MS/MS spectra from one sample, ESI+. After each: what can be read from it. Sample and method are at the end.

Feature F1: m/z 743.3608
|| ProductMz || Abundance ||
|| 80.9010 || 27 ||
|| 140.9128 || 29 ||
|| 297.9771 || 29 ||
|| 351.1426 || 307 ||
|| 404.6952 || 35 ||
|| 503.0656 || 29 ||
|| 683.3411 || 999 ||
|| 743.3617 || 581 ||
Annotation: Likely Cucurbitacin B 2-O-beta-D-glucoside, CC(=O)OC(C)(C)C=CC(=O)C(C)(O)C1C(O)CC2(C)C3CC=C4C(CC(OC5OC(CO)C(O)C(O)C5O)C(=O)C4(C)C)C3(C)C(=O)CC12C or a close isomer (C38H56O13, [M+Na]+). Likely class: Steroids and steroid derivatives. (p = 0.78). Elutes at 3.6 min.
Candidates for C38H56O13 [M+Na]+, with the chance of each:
  Cucurbitacin B 2-O-beta-D-glucoside, CC(=O)OC(C)(C)C=CC(=O)C(C)(O)C1C(O)CC2(C)C3CC=C4C(CC(OC5OC(CO)C(O)C(O)C5O)C(=O)C4(C)C)C3(C)C(=O)CC12C (0.17)
  CC(=O)OC1CC2(C)C3CC=C4C(CC(OC5OC(CO)C(O)C(O)C5O)C(=O)C4(C)C)C3(C)C(=O)CC2(C)C1C(C)(O)C(=O)C=CC(C)(C)O (in silico) (0.03)
  something else (0.80)
Annotated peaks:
  351.1426 C16H24NaO7+
  683.3411 C36H52NaO11+ loss of C2H4O2
  743.3617 C38H56NaO13+ precursor

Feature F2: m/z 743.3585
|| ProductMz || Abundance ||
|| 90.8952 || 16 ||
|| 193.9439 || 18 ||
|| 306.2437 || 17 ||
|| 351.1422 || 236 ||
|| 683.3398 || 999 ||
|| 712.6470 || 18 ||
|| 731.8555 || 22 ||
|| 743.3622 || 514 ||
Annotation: Tentative composition C38H56NaO13+. A better scan would help confirm this. (p = 0.79). Elutes at 3.7 min.
Candidates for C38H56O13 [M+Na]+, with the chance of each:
  Cucurbitacin B 2-O-beta-D-glucoside, CC(=O)OC(C)(C)C=CC(=O)C(C)(O)C1C(O)CC2(C)C3CC=C4C(CC(OC5OC(CO)C(O)C(O)C5O)C(=O)C4(C)C)C3(C)C(=O)CC12C (0.15)
  something else (0.85)
Annotated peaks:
  351.1422 C16H24NaO7+
  683.3398 C36H52NaO11+ loss of C2H4O2
  743.3622 C38H56NaO13+ precursor

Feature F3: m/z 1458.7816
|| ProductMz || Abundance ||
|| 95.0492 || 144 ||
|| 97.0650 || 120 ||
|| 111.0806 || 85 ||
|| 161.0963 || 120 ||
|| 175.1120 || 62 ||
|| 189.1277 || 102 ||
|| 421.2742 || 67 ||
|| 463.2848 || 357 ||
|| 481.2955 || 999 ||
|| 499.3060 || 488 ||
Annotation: [2M+NH4]+ of C38H56O13; a weak lead is Cucurbitacin B 2-O-beta-D-glucoside, CC(=O)OC(C)(C)C=CC(=O)C(C)(O)C1C(O)CC2(C)C3CC=C4C(CC(OC5OC(CO)C(O)C(O)C5O)C(=O)C4(C)C)C3(C)C(=O)CC12C or something close to it. Likely class: Steroids and steroid derivatives. Another ion of the same compound would help confirm this. (p = 0.69). Elutes at 3.7 min.
Annotated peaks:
  95.0492 C6H7O+
  97.0650 C6H9O+
  111.0806 C7H11O+
  161.0963 C11H13O+
  175.1120 C12H15O+
  189.1277 C13H17O+
  421.2742 C28H37O3+
  463.2848 C30H39O4+
  481.2955 C30H41O5+
  499.3060 C30H43O6+

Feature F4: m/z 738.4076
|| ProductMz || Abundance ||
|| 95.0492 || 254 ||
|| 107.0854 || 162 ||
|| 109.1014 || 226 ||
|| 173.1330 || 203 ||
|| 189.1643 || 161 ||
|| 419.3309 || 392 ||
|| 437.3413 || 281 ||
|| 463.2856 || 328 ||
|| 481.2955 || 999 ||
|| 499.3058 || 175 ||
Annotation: [M+NH4]+ of C38H56O13; a weak lead is Cucurbitacin B 2-O-beta-D-glucoside, CC(=O)OC(C)(C)C=CC(=O)C(C)(O)C1C(O)CC2(C)C3CC=C4C(CC(OC5OC(CO)C(O)C(O)C5O)C(=O)C4(C)C)C3(C)C(=O)CC12C or something close to it. Likely class: Steroids and steroid derivatives. (p = 0.69). Elutes at 3.8 min.
Candidates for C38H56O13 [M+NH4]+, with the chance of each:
  Cucurbitacin B 2-O-beta-D-glucoside, CC(=O)OC(C)(C)C=CC(=O)C(C)(O)C1C(O)CC2(C)C3CC=C4C(CC(OC5OC(CO)C(O)C(O)C5O)C(=O)C4(C)C)C3(C)C(=O)CC12C (0.69)
  CC(=O)OC(C)(C)C=CC(=O)C(C)(O)C1C(OC2OC(CO)C(O)C(O)C2O)CC2(C)C3CC=C4C(CC(O)C(=O)C4(C)C)C3(C)C(=O)CC12C (0.08)
  something else (0.23)
Annotated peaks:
  95.0492 C6H7O+
  107.0854 C8H11+
  109.1014 C8H13+
  173.1330 C13H17+
  189.1643 C14H21+
  419.3309 C30H43O+
  437.3413 C30H45O2+
  481.2955 C30H41O5+
  499.3058 C30H43O6+

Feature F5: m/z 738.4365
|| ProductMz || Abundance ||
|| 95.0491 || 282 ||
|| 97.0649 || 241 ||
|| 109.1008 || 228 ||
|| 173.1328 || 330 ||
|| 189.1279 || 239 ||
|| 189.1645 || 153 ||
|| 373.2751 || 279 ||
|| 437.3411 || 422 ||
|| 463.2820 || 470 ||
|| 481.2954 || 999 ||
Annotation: Candidate ion formulas, none certain: C39H65NO10P+ (100% of fragment height). Low-mass fragments fit 173.1328 C13H17+, 109.1008 C8H13+, 97.0649 C6H9O+, 95.0491 C6H7O+. Elutes at 3.8 min.

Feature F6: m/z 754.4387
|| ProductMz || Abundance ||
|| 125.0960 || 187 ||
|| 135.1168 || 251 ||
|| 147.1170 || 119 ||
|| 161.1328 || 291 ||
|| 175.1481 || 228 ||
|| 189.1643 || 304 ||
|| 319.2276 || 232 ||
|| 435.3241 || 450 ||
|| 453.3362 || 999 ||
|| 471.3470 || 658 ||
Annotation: Tentative composition C39H64NO13+. (p = 0.50). Elutes at 3.9 min.
Annotated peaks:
  125.0960 C8H13O+
  135.1168 C10H15+
  147.1170 C11H15+
  161.1328 C12H17+
  175.1481 C13H19+
  189.1643 C14H21+
  319.2276 C20H31O3+
  453.3362 C30H45O3+
  471.3470 C30H47O4+

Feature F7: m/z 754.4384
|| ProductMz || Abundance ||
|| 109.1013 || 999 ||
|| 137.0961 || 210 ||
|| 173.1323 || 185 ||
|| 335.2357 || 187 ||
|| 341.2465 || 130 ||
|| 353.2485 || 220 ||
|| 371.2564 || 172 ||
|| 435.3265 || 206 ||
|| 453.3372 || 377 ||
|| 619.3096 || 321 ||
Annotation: Likely formula C39H60O13 ([M+NH4]+, ion C39H64NO13+). (p = 0.78). Elutes at 4.0 min.
Annotated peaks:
  109.1013 C8H13+
  137.0961 C9H13O+
  173.1323 C13H17+
  341.2465 C23H33O2+
  353.2485 C24H33O2+
  435.3265 C30H43O2+
  453.3372 C30H45O3+

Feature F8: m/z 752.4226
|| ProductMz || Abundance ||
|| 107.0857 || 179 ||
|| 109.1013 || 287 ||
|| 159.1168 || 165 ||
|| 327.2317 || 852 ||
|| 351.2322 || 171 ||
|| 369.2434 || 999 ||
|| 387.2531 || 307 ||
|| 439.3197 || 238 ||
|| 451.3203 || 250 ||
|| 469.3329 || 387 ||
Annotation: Likely formula C39H58O13 ([M+NH4]+, ion C39H62NO13+). A better scan would help confirm this. (p = 0.74). Elutes at 4.0 min.
Annotated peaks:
  107.0857 C8H11+
  109.1013 C8H13+
  159.1168 C12H15+
  327.2317 C22H31O2+
  351.2322 C24H31O2+
  369.2434 C24H33O3+
  387.2531 C24H35O4+
  439.3197 C29H43O3+
  451.3203 C30H43O3+
  469.3329 C30H45O4+

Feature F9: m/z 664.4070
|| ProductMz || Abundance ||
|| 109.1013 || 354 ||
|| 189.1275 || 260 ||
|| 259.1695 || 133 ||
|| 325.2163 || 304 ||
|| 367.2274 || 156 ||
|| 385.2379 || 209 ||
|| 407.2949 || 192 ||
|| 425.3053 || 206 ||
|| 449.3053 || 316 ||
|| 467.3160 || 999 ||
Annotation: Likely formula C36H54O10 ([M+NH4]+, ion C36H58NO10+). Likely class: Steroids and steroid derivatives. (p = 0.89). Elutes at 4.1 min.
Candidates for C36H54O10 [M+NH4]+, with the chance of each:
  CC(C)=CC1CC(C)(O)C2C(CC3(C)C4CC=C5C(CC(OC6OC(CO)C(O)C(O)C6O)C(=O)C5(C)C)C4(C)C(=O)CC23C)O1 (in silico) (0.12)
  something else (0.88)
Annotated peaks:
  109.1013 C8H13+
  189.1275 C13H17O+
  259.1695 C17H23O2+
  325.2163 C22H29O2+
  367.2274 C24H31O3+
  385.2379 C24H33O4+
  407.2949 C28H39O2+
  425.3053 C28H41O3+
  467.3160 C30H43O4+

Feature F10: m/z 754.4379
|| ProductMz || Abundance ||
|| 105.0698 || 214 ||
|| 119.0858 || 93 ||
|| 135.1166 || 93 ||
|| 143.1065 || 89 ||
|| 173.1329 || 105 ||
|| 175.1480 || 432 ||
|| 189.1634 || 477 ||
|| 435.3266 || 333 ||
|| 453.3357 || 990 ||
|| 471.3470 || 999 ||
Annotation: Tentative composition C39H64NO13+. (p = 0.50). Elutes at 4.1 min.
Annotated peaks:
  105.0698 C8H9+
  119.0858 C9H11+
  135.1166 C10H15+
  143.1065 C8H15O2+
  173.1329 C13H17+
  175.1480 C13H19+
  189.1634 C14H21+
  435.3266 C30H43O2+
  453.3357 C30H45O3+
  471.3470 C30H47O4+

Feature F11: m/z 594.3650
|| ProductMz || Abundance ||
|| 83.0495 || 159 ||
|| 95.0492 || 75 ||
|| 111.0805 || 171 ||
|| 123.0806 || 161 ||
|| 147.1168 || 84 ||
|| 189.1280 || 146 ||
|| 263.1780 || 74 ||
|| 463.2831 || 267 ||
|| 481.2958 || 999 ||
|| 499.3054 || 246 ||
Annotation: [M+NH4]+ of C32H48O9; a weak lead is CC(=O)OC(C)(C)C=CC(=O)C(C)(O)C1C(O)CC2(C)C3C(O)C=C4C(CC(O)C(O)C4(C)C)C3(C)C(=O)CC12C or something close to it. Likely class: Steroids and steroid derivatives. (p = 0.50). Elutes at 4.1 min.
Candidates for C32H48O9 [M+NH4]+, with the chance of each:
  CC(=O)OC(C)(C)C=CC(=O)C(C)(O)C1C(O)CC2(C)C3C(O)C=C4C(CC(O)C(O)C4(C)C)C3(C)C(=O)CC12C (0.28)
  CC(=O)OC1C(C(C)(O)C(=O)C=CC(C)(C)O)C2(C)CC(=O)C3(C)C4CC(O)C(O)C(C)(C)C4=CCC3C2(C)C1O (0.04)
  something else (0.68)
Annotated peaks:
  83.0495 C5H7O+
  95.0492 C6H7O+
  111.0805 C7H11O+
  123.0806 C8H11O+
  147.1168 C11H15+
  189.1280 C13H17O+
  463.2831 C30H39O4+
  481.2958 C30H41O5+
  499.3054 C30H43O6+ loss of C2H9NO3

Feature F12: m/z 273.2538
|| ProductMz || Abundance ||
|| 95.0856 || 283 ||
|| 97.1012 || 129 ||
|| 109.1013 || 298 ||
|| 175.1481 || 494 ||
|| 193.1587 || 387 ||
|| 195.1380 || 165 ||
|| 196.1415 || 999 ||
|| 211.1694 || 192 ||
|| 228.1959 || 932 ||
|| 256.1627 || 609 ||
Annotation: Precursor loses C2H7N to 228.1959. Low-mass fragments fit 109.1013 C8H13+, 97.1012 C7H13+, 95.0856 C7H11+. Elutes at 4.1 min.

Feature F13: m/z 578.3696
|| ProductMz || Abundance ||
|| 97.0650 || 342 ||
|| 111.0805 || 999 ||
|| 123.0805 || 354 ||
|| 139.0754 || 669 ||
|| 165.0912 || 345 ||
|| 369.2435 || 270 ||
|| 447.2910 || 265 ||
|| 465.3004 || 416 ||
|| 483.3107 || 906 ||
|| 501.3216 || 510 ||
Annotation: Likely Cucurbitacin q1, CC(=O)OC(C)(C)C=CC(=O)C(C)(O)C1C(O)CC2(C)C3CC=C4C(CC(O)C(O)C4(C)C)C3(C)C(=O)CC12C or a close isomer (C32H48O8, [M+NH4]+). Likely class: Steroids and steroid derivatives. (p = 0.80). Elutes at 4.2 min.
Candidates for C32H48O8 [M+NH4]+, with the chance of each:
  Cucurbitacin c, CC(=O)OC(C)(C)C=CC(=O)C(C)(O)C1C(O)CC2(C)C3CC=C4C(CCC(O)C4(C)C)C3(CO)C(=O)CC12C (0.27)
  Cucurbitacin q1, CC(=O)OC(C)(C)C=CC(=O)C(C)(O)C1C(O)CC2(C)C3CC=C4C(CC(O)C(O)C4(C)C)C3(C)C(=O)CC12C (0.25)
  CC(=O)OC(C)(C)C=CC(=O)C(C)(O)C1C(O)CC2(C)C3CC=C(C(C)C)C(CC(=O)CO)C3(C)C(=O)CC12C (0.03)
  something else (0.45)
Annotated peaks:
  97.0650 C6H9O+
  111.0805 C7H11O+
  123.0805 C8H11O+
  139.0754 C8H11O2+
  165.0912 C10H13O2+
  369.2435 C24H33O3+
  447.2910 C30H39O3+
  465.3004 C30H41O4+
  483.3107 C30H43O5+ loss of C2H9NO3
  501.3216 C30H45O6+ loss of C2H7NO2

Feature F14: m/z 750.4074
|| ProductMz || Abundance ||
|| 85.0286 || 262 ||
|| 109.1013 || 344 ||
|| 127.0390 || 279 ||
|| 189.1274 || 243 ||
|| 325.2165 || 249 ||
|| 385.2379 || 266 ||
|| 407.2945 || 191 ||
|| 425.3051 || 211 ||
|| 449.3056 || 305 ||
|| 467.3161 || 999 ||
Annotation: Likely formula C39H56O13 ([M+NH4]+, ion C39H60NO13+). (p = 0.81). Elutes at 4.2 min.
Candidates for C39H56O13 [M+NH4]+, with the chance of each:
  CC(C)=CC1CC(C)(O)C2C(CC3(C)C4CC=C5C(CC(OC6OC(COC(=O)CC(=O)O)C(O)C(O)C6O)C(=O)C5(C)C)C4(C)C(=O)CC23C)O1 (in silico) (0.17)
  something else (0.83)
Annotated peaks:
  85.0286 C4H5O2+
  109.1013 C8H13+
  127.0390 C6H7O3+
  189.1274 C13H17O+
  325.2165 C22H29O2+
  385.2379 C24H33O4+
  407.2945 C28H39O2+
  425.3051 C28H41O3+
  449.3056 C30H41O3+
  467.3161 C30H43O4+

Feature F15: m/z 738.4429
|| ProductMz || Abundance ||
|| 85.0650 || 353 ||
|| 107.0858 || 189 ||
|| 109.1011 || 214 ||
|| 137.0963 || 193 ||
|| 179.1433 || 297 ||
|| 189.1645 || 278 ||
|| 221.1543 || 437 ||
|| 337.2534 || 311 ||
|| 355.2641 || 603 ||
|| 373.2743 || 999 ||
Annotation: Candidate ion formulas, none certain: C39H64NO12+ (97% of fragment height). If C39H64NO12+: fragments: 373.2743 C24H37O3+, 355.2641 C24H35O2+, 337.2534 C24H33O+, 221.1543 C14H21O2+, 189.1645 C14H21+, 179.1433 C12H19O+, 137.0963 C9H13O+, 109.1011 C8H13+, 107.0858 C8H11+, 85.0650 C5H9O+. Elutes at 4.3 min.

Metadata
Species: Cucumis melo and Bacillus subtilis
Acquired on: Q Exactive
Preparation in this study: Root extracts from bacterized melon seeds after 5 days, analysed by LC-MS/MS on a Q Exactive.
This injection: time: 5 days; setting: root position: inicio; material: seed root
Dataset: Bacterized roots 3
MassIVE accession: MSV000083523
